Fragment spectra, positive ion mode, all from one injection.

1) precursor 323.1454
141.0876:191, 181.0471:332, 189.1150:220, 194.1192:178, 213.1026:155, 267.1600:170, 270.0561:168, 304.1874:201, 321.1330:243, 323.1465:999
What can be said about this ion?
Ion formula probably C15H24NaO6+. This spectrum alone may not be enough to confirm it. RT = 3.1 min

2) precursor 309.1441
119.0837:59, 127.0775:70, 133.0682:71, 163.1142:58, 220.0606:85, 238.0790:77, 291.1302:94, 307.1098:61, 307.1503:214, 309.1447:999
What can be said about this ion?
Not annotated. RT = 3.2 min

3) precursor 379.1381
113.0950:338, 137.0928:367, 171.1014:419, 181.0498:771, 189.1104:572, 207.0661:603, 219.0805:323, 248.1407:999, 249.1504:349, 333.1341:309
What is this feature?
Ion formula probably C19H23O8+. RT = 3.2 min

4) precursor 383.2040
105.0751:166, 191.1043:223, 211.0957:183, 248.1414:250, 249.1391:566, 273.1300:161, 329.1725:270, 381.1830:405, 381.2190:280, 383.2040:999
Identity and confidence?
Mass differences fit 3 H2O to 329.1725. RT = 3.2 min

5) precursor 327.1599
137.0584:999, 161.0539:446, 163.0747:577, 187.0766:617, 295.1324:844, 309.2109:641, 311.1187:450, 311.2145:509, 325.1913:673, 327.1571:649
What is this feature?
Ion C20H23O4+, likely [M+H]+ of C20H22O4; structure open. Much of the strong signal is not assigned to this ion. RT = 3.2 min

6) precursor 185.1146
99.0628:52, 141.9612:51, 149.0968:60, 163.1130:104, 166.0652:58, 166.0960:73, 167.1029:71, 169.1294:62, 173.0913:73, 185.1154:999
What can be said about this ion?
Ion formula C8H18NaO3+; adduct and structure open. Another ion of the same compound would help confirm this. RT = 3.2 min

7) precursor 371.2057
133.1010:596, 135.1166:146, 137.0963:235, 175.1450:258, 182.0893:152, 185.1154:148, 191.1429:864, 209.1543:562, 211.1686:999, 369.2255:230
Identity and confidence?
Ion formula probably C19H31O7+. RT = 3.3 min.
Peak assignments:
- 133.1010 C10H13+
- 135.1166 C10H15+
- 137.0963 C9H13O+
- 191.1429 C13H19O+
- 209.1543 C13H21O2+
- 211.1686 C13H23O2+

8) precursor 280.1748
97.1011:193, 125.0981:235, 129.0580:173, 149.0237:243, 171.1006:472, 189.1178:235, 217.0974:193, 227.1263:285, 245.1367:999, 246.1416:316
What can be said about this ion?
Mass differences fit H2O + NH3 to 245.1367. Low-mass fragments fit 97.1011 C7H13+. RT = 3.3 min

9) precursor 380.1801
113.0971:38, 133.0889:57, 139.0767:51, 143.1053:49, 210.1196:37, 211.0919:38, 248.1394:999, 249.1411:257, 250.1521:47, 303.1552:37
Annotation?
[M+H]+ of C18H25N3O6; best candidate, uncertain: CCCCCC(=O)Cc1cnc2ccn(C3OC(CO)C(O)C3O)c(=O)n12. This scan alone may not settle the call. RT = 3.3 min.
Peak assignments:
- 248.1394 C13H18N3O2+
Possible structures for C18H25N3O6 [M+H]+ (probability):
- CCCCCC(=O)Cc1cnc2ccn(C3OC(CO)C(O)C3O)c(=O)n12, p=56%
- other, p=44%

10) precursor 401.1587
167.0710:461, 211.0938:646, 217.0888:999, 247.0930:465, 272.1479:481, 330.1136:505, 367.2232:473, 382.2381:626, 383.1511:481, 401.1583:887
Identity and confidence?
Ion formula probably C22H25O7+. Much of the strong signal is not assigned to this ion. RT = 3.3 min

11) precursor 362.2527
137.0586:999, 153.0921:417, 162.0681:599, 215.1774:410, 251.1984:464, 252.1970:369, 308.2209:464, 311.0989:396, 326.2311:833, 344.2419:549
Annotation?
Ion formula probably C18H36NO6+. This spectrum alone may not be enough to confirm it. RT = 3.3 min

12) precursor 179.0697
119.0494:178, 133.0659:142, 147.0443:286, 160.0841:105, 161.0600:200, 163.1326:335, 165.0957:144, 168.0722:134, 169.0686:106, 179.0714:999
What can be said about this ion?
Ion C10H11O3+, likely [M+H]+ of C10H10O3; structure open. RT = 3.3 min

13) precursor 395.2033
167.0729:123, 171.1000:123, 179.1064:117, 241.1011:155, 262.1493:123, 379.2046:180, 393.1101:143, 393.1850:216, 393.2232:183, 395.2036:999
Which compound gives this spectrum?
Ion formula C19H32NaO7+; adduct and structure open. Another ion of the same compound would help confirm this. RT = 3.3 min

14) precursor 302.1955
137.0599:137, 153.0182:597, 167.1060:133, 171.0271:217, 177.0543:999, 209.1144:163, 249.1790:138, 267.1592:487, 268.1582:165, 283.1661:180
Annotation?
Mass differences fit H2O + NH3 to 267.1592. RT = 3.4 min

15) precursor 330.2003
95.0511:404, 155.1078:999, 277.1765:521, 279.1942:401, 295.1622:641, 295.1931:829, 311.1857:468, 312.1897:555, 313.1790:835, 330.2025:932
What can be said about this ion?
Mass differences fit H2O to 312.1897, H2O + NH3 to 295.1622. RT = 3.4 min

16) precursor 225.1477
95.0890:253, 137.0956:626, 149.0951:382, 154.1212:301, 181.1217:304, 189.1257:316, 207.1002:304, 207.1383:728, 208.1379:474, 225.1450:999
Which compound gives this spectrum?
Mass differences fit 2 H2O to 189.1257. RT = 3.4 min

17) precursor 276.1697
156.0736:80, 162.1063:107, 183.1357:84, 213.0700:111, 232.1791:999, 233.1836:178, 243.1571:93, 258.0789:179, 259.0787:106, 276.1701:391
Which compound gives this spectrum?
Mass differences fit CO2 to 232.1791. RT = 3.4 min

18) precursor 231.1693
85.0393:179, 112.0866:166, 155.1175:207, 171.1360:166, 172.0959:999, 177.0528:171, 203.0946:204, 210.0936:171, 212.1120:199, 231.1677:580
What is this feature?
Mass differences fit C3H9N to 172.0959. Low-mass fragments fit 85.0393 C3H5N2O+. RT = 3.4 min

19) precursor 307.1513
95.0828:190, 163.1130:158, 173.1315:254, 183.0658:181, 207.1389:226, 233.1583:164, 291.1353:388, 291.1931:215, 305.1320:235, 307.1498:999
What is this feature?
Ion formula probably C15H24NaO5+. This scan alone may not settle the call. RT = 3.5 min

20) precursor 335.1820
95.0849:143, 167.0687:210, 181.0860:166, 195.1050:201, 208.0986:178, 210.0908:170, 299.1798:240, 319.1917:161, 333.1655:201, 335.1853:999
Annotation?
Ion formula probably C17H28NaO5+. This spectrum alone may not be enough to confirm it. Much of the strong signal is not assigned to this ion. RT = 3.5 min

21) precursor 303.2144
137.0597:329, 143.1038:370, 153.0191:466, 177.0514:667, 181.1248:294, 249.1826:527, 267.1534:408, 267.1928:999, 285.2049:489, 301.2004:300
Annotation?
Mass differences fit H2O to 285.2049, 2 H2O to 267.1928, 3 H2O to 249.1826. RT = 3.5 min

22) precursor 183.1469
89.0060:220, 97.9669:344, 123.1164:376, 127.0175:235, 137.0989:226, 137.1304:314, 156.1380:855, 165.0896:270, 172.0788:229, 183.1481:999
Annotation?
Low-mass fragments fit 123.1164 C9H15+. RT = 3.5 min

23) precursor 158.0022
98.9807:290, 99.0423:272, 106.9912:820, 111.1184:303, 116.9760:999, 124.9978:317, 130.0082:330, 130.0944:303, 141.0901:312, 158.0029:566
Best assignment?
Mass differences fit CO to 130.0082. RT = 3.5 min

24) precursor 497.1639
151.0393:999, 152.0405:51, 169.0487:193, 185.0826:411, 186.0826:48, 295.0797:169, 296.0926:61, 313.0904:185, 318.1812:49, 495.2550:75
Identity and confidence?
Tentatively COc1cc(C(=O)OCC2OC(Oc3cc(OC)c(OC)c(OC)c3)C(O)C(O)C2O)ccc1O or a related isomer (C23H28O12, [M+H]+). RT = 3.5 min.
Peak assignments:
- 151.0393 C8H7O3+
- 169.0487 C8H9O4+
- 295.0797 C14H15O7+
- 313.0904 C14H17O8+
Possible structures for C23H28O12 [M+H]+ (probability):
- COc1cc(C(=O)OCC2OC(Oc3cc(OC)c(OC)c(OC)c3)C(O)C(O)C2O)ccc1O, p=44%
- other, p=56%

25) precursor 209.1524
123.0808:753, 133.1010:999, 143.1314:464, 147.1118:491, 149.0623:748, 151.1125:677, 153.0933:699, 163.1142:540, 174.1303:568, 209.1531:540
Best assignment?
Ion formula probably C13H21O2+. This scan alone may not settle the call. Much of the strong signal is not assigned to this ion. RT = 3.5 min

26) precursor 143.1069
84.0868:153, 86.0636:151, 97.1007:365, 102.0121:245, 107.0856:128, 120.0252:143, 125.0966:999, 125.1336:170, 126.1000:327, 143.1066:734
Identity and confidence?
Ion C8H15O2+, likely [M+H]+ of C8H14O2; structure open. RT = 3.5 min

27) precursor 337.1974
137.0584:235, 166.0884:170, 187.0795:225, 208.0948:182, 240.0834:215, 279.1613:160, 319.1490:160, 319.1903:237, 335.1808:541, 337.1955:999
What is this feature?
No annotation. RT = 3.5 min

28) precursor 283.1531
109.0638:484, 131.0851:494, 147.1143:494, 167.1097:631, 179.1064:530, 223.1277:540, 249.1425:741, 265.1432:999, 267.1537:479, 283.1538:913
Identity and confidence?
Ion formula probably C15H23O5+. Much of the strong signal is not assigned to this ion. RT = 3.5 min

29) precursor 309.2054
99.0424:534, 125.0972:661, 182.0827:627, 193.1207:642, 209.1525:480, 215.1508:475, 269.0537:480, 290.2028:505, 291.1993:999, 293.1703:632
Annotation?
Ion formula probably C18H29O4+. Another ion of the same compound would help confirm this. Much of the strong signal is not assigned to this ion. RT = 3.6 min

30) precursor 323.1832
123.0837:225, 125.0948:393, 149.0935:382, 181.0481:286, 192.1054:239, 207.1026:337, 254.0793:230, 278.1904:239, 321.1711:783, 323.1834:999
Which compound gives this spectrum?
Ion formula probably C18H27O5+. This spectrum alone may not be enough to confirm it. RT = 3.6 min

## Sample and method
Source: Homo sapiens
Mass spectrometer: maXis
Sample: material: skin of right hand
Data set: Amazon urbanization skin and environmental samples
Tags: Amazon, skin, environment, urbanization
Repository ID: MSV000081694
